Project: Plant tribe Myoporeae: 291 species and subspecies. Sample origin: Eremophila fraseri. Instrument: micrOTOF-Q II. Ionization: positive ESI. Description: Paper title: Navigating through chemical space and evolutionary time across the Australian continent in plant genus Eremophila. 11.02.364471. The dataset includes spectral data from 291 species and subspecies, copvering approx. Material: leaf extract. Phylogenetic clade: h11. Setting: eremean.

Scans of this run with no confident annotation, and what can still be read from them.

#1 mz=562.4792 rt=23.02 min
m/z 519.346[77]; 361.087[113]; 306.251[160]; 305.247[999] = C20H33O2+; 287.234[217] = C20H31O+; 259.248[81]; 231.208[73] = C17H27+; 206.201[71]; 205.194[258] = C15H25+; 165.161[98]; 141.088[105]; 123.114[75]; 109.104[87]; 95.083[105]
Ion formula probably C35H64NO4+. A better scan would help confirm this.

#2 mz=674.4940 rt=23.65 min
m/z 641.473[167]; 640.462[474]; 639.461[999] = C40H63O6+ (loss of H2O + NH3); 337.231[111]; 321.235[126]; 320.226[82]; 319.229[497] = C20H31O3+; 304.239[131]; 303.227[171]; 301.256[101]; 301.217[191] = C20H29O2+; 285.217[115]; 273.221[107] = C19H29O+; 165.094[49]
Ion formula probably C40H68NO7+.

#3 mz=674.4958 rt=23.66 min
m/z 641.467[80]; 640.462[449]; 639.460[999] = C40H63O6+ (loss of H2O + NH3); 321.243[89] = C20H33O3+; 320.228[78]; 319.226[590] = C20H31O3+; 303.233[225] = C20H31O2+; 302.214[40]; 301.216[97] = C20H29O2+; 285.223[76] = C20H29O+; 273.219[41] = C19H29O+; 267.206[58]; 201.181[33]; 110.103[37]
Ion formula probably C40H68NO7+.

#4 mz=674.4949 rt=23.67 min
m/z 641.465[85]; 640.465[545]; 639.462[999] = C40H63O6+ (loss of H2O + NH3); 321.241[103] = C20H33O3+; 320.225[154] = C19H30NO3+; 319.227[535] = C20H31O3+; 304.230[67]; 303.229[178] = C20H31O2+; 302.210[65] = C19H28NO2+; 301.217[142] = C20H29O2+; 285.220[59] = C20H29O+; 273.217[47]; 267.213[40] = C20H27+; 201.162[66] = C15H21+
Ion formula probably C40H68NO7+.

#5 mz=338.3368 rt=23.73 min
m/z 135.116[322] = C10H15+; 128.106[439] = C7H14NO+; 125.094[234] = C8H13O+; 114.090[355] = C6H12NO+; 111.119[467] = C8H15+; 111.081[236] = C7H11O+; 100.075[342] = C5H10NO+; 97.100[703] = C7H13+; 97.066[287] = C6H9O+; 95.086[519] = C7H11+; 83.086[999] = C6H11+; 81.070[295] = C6H9+; 71.086[283] = C5H11+; 69.069[825] = C5H9+
Ion formula probably C22H44NO+.

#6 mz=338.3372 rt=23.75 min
m/z 135.116[316] = C10H15+; 114.091[410] = C6H12NO+; 111.118[399] = C8H15+; 111.080[374] = C7H11O+; 109.101[313] = C8H13+; 100.076[446] = C5H10NO+; 97.102[999] = C7H13+; 97.064[333] = C6H9O+; 95.084[597] = C7H11+; 85.101[368] = C6H13+; 83.086[875] = C6H11+; 81.070[405] = C6H9+; 71.085[340] = C5H11+; 69.069[563] = C5H9+
Ion C22H44NO+, likely [M+H]+ of C22H43NO; structure open. Class: Fatty Acyls.

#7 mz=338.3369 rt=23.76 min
m/z 149.130[333]; 121.103[276]; 114.091[431] = C6H12NO+; 111.120[355]; 107.085[270] = C8H11+; 100.075[454] = C5H10NO+; 97.102[923] = C7H13+; 97.065[371] = C6H9O+; 95.084[705] = C7H11+; 85.100[287] = C6H13+; 83.085[999] = C6H11+; 81.070[641] = C6H9+; 71.086[490] = C5H11+; 69.069[971] = C5H9+
Ion formula probably C22H44NO+.

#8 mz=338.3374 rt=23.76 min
m/z 135.118[255] = C10H15+; 125.098[244] = C8H13O+; 114.093[501]; 111.115[398] = C8H15+; 109.101[336] = C8H13+; 100.076[478] = C5H10NO+; 97.101[805] = C7H13+; 97.064[267] = C6H9O+; 95.085[373] = C7H11+; 85.101[253] = C6H13+; 83.086[912] = C6H11+; 71.086[330] = C5H11+; 69.069[999] = C5H9+; 67.055[225] = C5H7+
Ion formula probably C22H44NO+.

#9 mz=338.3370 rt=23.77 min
m/z 149.131[321] = C11H17+ (loss of C11H27NO); 121.101[421] = C9H13+; 114.091[280] = C6H12NO+; 111.117[591] = C8H15+; 111.080[358] = C7H11O+; 109.102[377] = C8H13+; 100.076[679] = C5H10NO+; 97.102[663] = C7H13+; 97.066[345] = C6H9O+; 95.087[340] = C7H11+; 83.086[999] = C6H11+; 81.069[498] = C6H9+; 71.086[348] = C5H11+; 69.070[855] = C5H9+
Ion formula probably C22H44NO+.

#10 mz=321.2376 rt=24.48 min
m/z 201.164[675] = C15H21+ (loss of C3H13NaO3); 161.134[435]; 145.100[701]; 135.118[544] = C10H15+ (loss of C8H19NaO3); 133.103[576]; 123.116[389] = C9H15+ (loss of C9H19NaO3); 121.103[775] = C9H13+; 109.101[863] = C8H13+; 107.084[772]; 105.070[409] = C8H9+; 95.085[655] = C7H11+; 93.070[946] = C7H9+; 83.050[391] = C5H7O+; 81.070[999] = C6H9+
Ion formula probably C18H34NaO3+. This spectrum alone may not be enough to confirm it.

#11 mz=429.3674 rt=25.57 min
m/z 303.236[73]; 289.218[60] = C19H29O2+ (loss of C10H20); 261.190[58]; 247.167[53] = C16H23O2+ (loss of C13H26); 233.155[60] = C15H21O2+ (loss of C14H28); 205.123[166] = C13H17O2+; 193.120[66] = C12H17O2+; 191.107[174] = C12H15O2+; 177.097[69]; 166.092[135]; 165.090[999] = C10H13O2+; 163.110[168] = C11H15O+; 149.128[56]; 71.085[78] = C5H11+
The ion is C29H49O2+. Class: Prenol lipids. A better scan would help confirm this.
Ranked candidates for C29H48O2 [M+H]+: Cc1c(C)c2c(c(C)c1O)CCC(C)(C=CCC(C)CCCC(C)CCCC(C)C)O2 21%; none of these 79%

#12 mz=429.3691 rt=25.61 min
m/z 429.372[196] = C29H49O2+ precursor; 233.152[41] = C15H21O2+ (loss of C14H28); 219.137[90] = C14H19O2+; 205.161[40] = C14H21O+; 205.124[82] = C13H17O2+; 191.110[89]; 177.090[189] = C11H13O2+; 175.110[48] = C12H15O+; 166.092[84]; 165.090[999] = C10H13O2+; 163.112[72] = C11H15O+; 149.097[55] = C10H13O+; 95.084[78] = C7H11+; 85.101[91] = C6H13+
The ion is C29H49O2+. Class: Prenol lipids. A better scan would help confirm this.
Ranked candidates for C29H48O2 [M+H]+: Cc1c(C)c2c(c(C)c1O)CCC(C)(C=CCC(C)CCCC(C)CCCC(C)C)O2 23%; none of these 77%

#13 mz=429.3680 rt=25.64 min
m/z 303.229[51] = C20H31O2+ (loss of C9H18); 289.229[64]; 272.211[40]; 219.138[77] = C14H19O2+; 205.129[105]; 191.108[152] = C12H15O2+; 177.090[111] = C11H13O2+; 175.114[43]; 166.095[95]; 165.090[999] = C10H13O2+; 163.113[155] = C11H15O+; 149.100[99]; 85.103[125]; 69.070[73] = C5H9+
The ion is C29H49O2+. Class: Prenol lipids. A better scan would help confirm this.
Ranked candidates for C29H48O2 [M+H]+: Cc1c(C)c2c(c(C)c1O)CCC(C)(C=CCC(C)CCCC(C)CCCC(C)C)O2 23%; none of these 77%

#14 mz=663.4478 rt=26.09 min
m/z 663.449[999] = C42H64O4P+ precursor; 609.417[79]; 608.597[48]; 608.393[450]; 607.392[844] = C38H56O4P+ (loss of C4H8); 552.334[243]; 551.330[497] = C34H48O4P+ (loss of C8H16); 534.201[50]; 495.258[187]; 490.875[61]; 439.211[78]
[M+H]+ of C42H63O4P, probably Tris(2,4-di-tert-butylphenyl)phosphate, CC(C)(C)c1ccc(OP(=O)(Oc2ccc(C(C)(C)C)cc2C(C)(C)C)Oc2ccc(C(C)(C)C)cc2C(C)(C)C)c(C(C)(C)C)c1. Class: Organic phosphoric acids and derivatives.
Ranked candidates for C42H63O4P [M+H]+: Tris(2,4-di-tert-butylphenyl)phosphate, CC(C)(C)c1ccc(OP(=O)(Oc2ccc(C(C)(C)C)cc2C(C)(C)C)Oc2ccc(C(C)(C)C)cc2C(C)(C)C)c(C(C)(C)C)c1 87%; none of these 13%

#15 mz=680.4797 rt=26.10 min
m/z 666.463[20]; 665.554[53]; 665.451[133]; 664.907[20]; 664.456[537] = C41H63NO4P+ (loss of CH4); 663.455[999] = C42H64O4P+ (loss of NH3); 609.399[43]; 608.397[169]; 607.389[411] = C38H56O4P+ (loss of C4H11N); 552.329[39]; 551.339[121]; 495.270[35]
Ion formula probably C42H67NO4P+.
